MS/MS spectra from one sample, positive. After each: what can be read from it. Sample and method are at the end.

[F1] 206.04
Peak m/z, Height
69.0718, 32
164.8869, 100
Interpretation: Reads as inorganic or metal-containing ion. This scan alone may not settle the call. Confidence 0.78. Observed at 9.8 min.

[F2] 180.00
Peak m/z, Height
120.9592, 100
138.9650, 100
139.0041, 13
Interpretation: Reads as inorganic or metal-containing ion. This scan alone may not settle the call. Confidence 0.78. Observed at 9.7 min.

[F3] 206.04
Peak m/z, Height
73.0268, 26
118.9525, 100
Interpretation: Reads as inorganic or metal-containing ion. This scan alone may not settle the call. Confidence 0.78. Observed at 9.7 min.

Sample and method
Instrument: ABI Sciex 5600 TripleTOF
Study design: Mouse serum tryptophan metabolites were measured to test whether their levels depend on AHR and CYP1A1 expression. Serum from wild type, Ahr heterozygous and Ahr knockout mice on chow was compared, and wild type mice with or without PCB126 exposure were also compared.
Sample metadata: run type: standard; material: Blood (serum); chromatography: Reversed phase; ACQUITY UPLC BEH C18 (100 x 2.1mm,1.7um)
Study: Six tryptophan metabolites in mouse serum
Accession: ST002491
